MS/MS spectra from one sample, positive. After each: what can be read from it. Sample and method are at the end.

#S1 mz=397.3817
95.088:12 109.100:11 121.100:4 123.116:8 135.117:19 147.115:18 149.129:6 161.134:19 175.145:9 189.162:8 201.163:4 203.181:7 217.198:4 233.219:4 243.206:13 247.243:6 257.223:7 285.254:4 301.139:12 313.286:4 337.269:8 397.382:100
Ion formula probably C29H49+. Retention 696 s.

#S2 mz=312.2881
81.070:24[C6H9+] 95.085:45[C7H11+] 97.065:19[C6H9O+] 97.102:20[C7H13+] 109.100:34[C8H13+] 111.117:58[C8H15+] 121.100:67[C9H13+] 125.135:17 135.118:28[C10H15+] 147.117:32[C11H15+] 149.134:26[C11H17+] 151.111:26[C10H15O+] 161.133:51[C12H17+] 165.130:36 165.163:28[C12H21+] 167.142:18[C11H19O+] 175.145:21 189.160:28 207.171:38 245.223:100 263.237:60[C18H31O+ (CH7NO lost)] 264.238:23
Ion formula probably C19H38NO2+. A better scan would help confirm this. Confidence 0.80. Retention 697 s.

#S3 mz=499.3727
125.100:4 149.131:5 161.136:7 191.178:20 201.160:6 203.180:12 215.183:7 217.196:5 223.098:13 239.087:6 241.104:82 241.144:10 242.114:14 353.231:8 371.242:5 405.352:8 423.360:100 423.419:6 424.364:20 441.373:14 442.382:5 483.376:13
Formula candidates: C27H51N2O6+, score 0.29. Retention 699 s.

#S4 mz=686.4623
149.058:2 219.171:4[C15H23O+] 279.121:31[C15H19O5+] 280.124:2 335.180:9[C26H23+] 391.241:2 445.185:100[C24H29O8+] 446.188:24 447.196:4[C24H31O8+] 501.248:58[C28H37O8+] 502.253:17 503.254:3 557.313:23[C32H45O8+] 558.312:7[C31H44NO8+] 559.323:2 686.463:49[C40H64NO8+ precursor]
Ion formula probably C40H64NO8+. Confidence 0.61. Retention 701 s.
Possible structures for C40H60O8 [M+NH4]+ (probability): CC(C)(C)c1cc(CCC(=O)OCC2(COC(=O)CCc3cc(C(C)(C)C)c(O)c(C(C)(C)C)c3)COCOC2)cc(C(C)(C)C)c1O (in silico), p=20%; not listed, p=80%

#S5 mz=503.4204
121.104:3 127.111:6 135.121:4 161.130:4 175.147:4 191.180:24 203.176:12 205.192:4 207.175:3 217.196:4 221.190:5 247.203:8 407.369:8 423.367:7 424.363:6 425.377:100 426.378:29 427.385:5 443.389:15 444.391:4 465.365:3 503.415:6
Precursor loses C6H6 to 425.377. Formula candidates: C31H55N2O3+, score 0.81. Top candidate: [M+H]+ of C31H54N2O3. If C31H55N2O3+: peaks explained: 443.389 C30H51O2+, 407.369 C30H47+, 221.190 C15H25O+, 217.196 C16H25+, 203.176 C10H23N2O2+, 191.180 C14H23+, 161.130 C7H17N2O2+, 127.111 C8H15O+. Retention 706 s.

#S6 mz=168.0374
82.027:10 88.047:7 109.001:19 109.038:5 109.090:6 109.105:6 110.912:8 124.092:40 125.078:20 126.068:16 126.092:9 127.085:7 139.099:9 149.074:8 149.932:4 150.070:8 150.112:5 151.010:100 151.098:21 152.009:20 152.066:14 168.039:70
Precursor loses NH3 to 151.010. Retention 715 s.

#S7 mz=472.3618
153.054:93[C8H9O3+] 154.058:8 171.065:73[C8H11O4+] 172.068:7 195.064:3 269.137:3 283.189:100[C16H27O4+] 284.193:20 285.193:2 325.200:6 343.210:2 395.313:5[C24H43O4+ (C2H7NO2 lost)] 439.353:3 455.337:11[C26H47O6+ (NH3 lost)] 456.337:4
Ion formula probably C26H50NO6+. A better scan would help confirm this. Confidence 0.72. Retention 720 s.

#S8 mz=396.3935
83.087:3 97.101:3 111.115:3 125.132:2 128.108:2 135.116:3 303.303:6[C22H39+ (C2H11N3O lost)] 321.313:17[C22H41O+ (C2H9N3 lost)] 322.319:3 338.340:100[C22H44NO+ (C2H6N2 lost)] 339.343:14
Ion formula probably C24H50N3O+. Another ion of the same compound would help confirm this. Confidence 0.75. Retention 720 s.

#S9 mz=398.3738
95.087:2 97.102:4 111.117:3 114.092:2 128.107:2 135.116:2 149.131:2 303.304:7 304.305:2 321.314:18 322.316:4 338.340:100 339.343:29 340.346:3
Formula candidates: C23H48N3O2+, score 0.16. Retention 722 s.

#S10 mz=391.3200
107.051:48[C7H7O+] 113.132:7[C8H17+] 114.138:4 115.081:3 141.108:5 149.025:19 149.059:76[C9H9O2+] 150.062:8 151.095:3 165.154:3 167.036:3 167.071:100[C9H11O3+] 168.075:15 218.801:4 223.137:4 279.198:6[C17H27O3+] 311.285:4 312.299:16 329.130:3 341.285:3 389.310:5 391.318:7[C25H43O3+ precursor]
Tentatively Octyl-3,5-di-tert-butyl-4-hydroxyhydrocinnamate, CCCCCCCCOC(=O)CCc1cc(C(C)(C)C)c(O)c(C(C)(C)C)c1 or a related isomer (C25H42O3, [M+H]+). Confidence 0.66. Retention 731 s.
Possible structures for C25H42O3 [M+H]+ (probability): Octyl-3,5-di-tert-butyl-4-hydroxyhydrocinnamate, CCCCCCCCOC(=O)CCc1cc(C(C)(C)C)c(O)c(C(C)(C)C)c1, p=37%; 2-ethylhexyl 3-(3,5-ditert-butyl-4-hydroxyphenyl)propanoate, CCCCC(CC)COC(=O)CCc1cc(C(C)(C)C)c(O)c(C(C)(C)C)c1, p=5%; not listed, p=58%

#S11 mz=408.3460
95.087:7[C7H11+] 107.049:11[C7H7O+] 109.102:11[C8H13+] 123.117:7[C9H15+] 135.116:8[C10H15+] 149.060:29[C9H9O2+] 149.131:13[C11H17+] 150.063:5 167.070:100[C9H11O3+] 168.072:8 177.163:6[C13H21+] 189.165:4 191.178:24[C14H23+] 203.177:14[C15H23+] 205.195:19[C15H25+] 217.193:7[C16H25+] 223.132:9[C13H19O3+] 279.197:4[C17H27O3+] 335.257:21[C21H35O3+ (C4H11N lost)] 336.255:5[C20H34NO3+ (C5H12 lost)] 347.291:41[C23H39O2+ (C2H7NO lost)] 348.296:9
Likely Octyl-3,5-di-tert-butyl-4-hydroxyhydrocinnamate, CCCCCCCCOC(=O)CCc1cc(C(C)(C)C)c(O)c(C(C)(C)C)c1 or a close isomer (C25H42O3, [M+NH4]+). Likely class: Fatty Acyls. Confidence 0.82. Retention 733 s.
Possible structures for C25H42O3 [M+NH4]+ (probability): Octyl-3,5-di-tert-butyl-4-hydroxyhydrocinnamate, CCCCCCCCOC(=O)CCc1cc(C(C)(C)C)c(O)c(C(C)(C)C)c1, p=13%; not listed, p=87%

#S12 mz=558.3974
179.069:7[C10H11O3+] 197.080:100[C10H13O4+] 198.083:9 199.096:17[C10H15O4+] 225.074:4[C11H13O5+] 236.126:15[C13H18NO3+] 237.130:11[C10H21O6+] 239.091:29[C12H15O5+] 240.094:5 254.138:7[C13H20NO4+] 255.141:5[C10H23O7+] 257.101:30[C12H17O6+] 258.105:3 267.084:5[C13H15O6+] 281.101:3 309.204:14[C18H29O4+] 310.209:3 366.265:4 367.264:6[C18H39O7+] 369.226:32[C20H33O6+] 370.229:6 481.356:5[C28H49O6+ (C2H7NO2 lost)]
Ion formula probably C30H56NO8+. Confidence 0.68. Retention 734 s.

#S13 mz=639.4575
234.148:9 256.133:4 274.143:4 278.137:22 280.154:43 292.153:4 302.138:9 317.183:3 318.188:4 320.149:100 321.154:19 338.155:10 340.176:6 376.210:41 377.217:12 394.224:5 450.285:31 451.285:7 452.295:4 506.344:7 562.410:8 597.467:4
Formula candidates: C35H63N2O8+, score 0.10. Retention 737 s.

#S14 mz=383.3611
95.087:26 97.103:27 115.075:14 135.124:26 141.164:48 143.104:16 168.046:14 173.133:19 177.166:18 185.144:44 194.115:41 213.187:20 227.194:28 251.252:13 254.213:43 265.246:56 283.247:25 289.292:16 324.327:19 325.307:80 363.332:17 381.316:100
Ion formula probably C23H47N2O2+. Another ion of the same compound would help confirm this. Some main peaks are unassigned, so the spectrum may be mixed. Retention 738 s.

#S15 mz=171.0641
73.984:6 81.070:9[C6H9+ (C2H2O4 lost)] 82.074:8 95.051:9 97.066:26[C6H9O+ (C2H2O3 lost)] 101.057:8 107.049:30[C7H7O+ (CH2O2 + H2O lost)] 109.076:7 113.058:17[C6H9O2+ (C2H2O2 lost)] 125.061:100[C7H9O2+ (CH2O2 lost)] 126.068:7 130.065:31 130.960:5 135.043:60[C8H7O2+ (2 H2O lost)] 136.045:9 148.979:64 151.075:7 153.053:79[C8H9O3+ (H2O lost)] 153.115:8 158.962:6 164.886:6
Likely formula C8H10O4 ([M+H]+, ion C8H11O4+). Confidence 0.73. Retention 742 s.

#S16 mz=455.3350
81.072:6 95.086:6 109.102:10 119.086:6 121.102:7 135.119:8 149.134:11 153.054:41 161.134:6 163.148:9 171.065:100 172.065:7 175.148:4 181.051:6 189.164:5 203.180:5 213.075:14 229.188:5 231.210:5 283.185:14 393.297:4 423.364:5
Small ions: 149.134 C11H17+, 121.102 C9H13+, 109.102 C8H13+, 95.086 C7H11+. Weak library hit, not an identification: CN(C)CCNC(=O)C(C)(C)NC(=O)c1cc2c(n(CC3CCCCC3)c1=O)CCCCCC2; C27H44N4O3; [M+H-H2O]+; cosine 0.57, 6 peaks. Retention 744 s.

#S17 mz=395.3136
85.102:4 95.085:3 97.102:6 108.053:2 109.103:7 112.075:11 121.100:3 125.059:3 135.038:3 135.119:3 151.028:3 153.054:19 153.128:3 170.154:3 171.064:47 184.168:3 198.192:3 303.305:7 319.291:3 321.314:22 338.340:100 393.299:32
Ion formula probably C24H43O4+. A better scan would help confirm this. Retention 744 s.

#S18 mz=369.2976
99.045:19[C5H7O2+] 100.048:2 101.062:4 127.039:100[C6H7O3+] 128.042:5 129.052:9 145.049:23[C6H9O4+] 147.066:5[C6H11O4+] 257.174:4[C14H25O4+] 259.188:2
Ion formula probably C22H41O4+. A better scan would help confirm this. Confidence 0.77. Retention 745 s.

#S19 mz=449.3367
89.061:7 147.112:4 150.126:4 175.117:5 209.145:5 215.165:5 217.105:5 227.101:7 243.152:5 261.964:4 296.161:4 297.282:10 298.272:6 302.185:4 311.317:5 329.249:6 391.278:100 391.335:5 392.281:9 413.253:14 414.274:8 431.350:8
Composition C29H46NaO2+; not identified further. Another ion of the same compound would help confirm this. Some main peaks are unassigned, so the spectrum may be mixed. Retention 748 s.

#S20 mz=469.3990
71.089:2 113.133:8[C8H17+] 136.112:5[C9H14N+] 155.107:3 164.107:4 171.064:15[C8H11O4+] 182.117:7[C10H16NO2+] 200.127:4 208.096:3 210.112:100[C11H16NO3+] 211.114:13 228.122:100[C11H18NO4+] 229.125:15 283.189:3 322.236:21 323.240:5 340.247:22[C19H34NO4+] 341.250:5 452.372:17[C27H50NO4+ (NH3 lost)] 453.375:6
Likely formula C27H49NO4 ([M+NH4]+, ion C27H53N2O4+). Confidence 0.75. Retention 753 s.

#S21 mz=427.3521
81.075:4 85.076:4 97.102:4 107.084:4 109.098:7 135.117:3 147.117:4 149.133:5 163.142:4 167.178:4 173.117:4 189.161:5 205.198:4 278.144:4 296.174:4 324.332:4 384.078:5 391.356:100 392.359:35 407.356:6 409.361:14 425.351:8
Ion formula probably C29H47O2+. A better scan would help confirm this. Retention 756 s.

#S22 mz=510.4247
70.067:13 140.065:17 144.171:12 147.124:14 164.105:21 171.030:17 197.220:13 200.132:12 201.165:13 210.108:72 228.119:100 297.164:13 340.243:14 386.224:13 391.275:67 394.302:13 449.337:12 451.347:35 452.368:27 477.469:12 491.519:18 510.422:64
Precursor loses C3H9N to 451.347. Small ions: 147.124 C5H15N4O+. Retention 760 s.

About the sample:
Organism: Euphorbia segetalis
Instrument: Maxis II q-TOF
Study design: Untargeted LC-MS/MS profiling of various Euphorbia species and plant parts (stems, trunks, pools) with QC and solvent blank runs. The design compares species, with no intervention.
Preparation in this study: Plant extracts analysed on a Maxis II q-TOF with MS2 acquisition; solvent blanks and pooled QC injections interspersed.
Material: stem
Title: Various plant parts
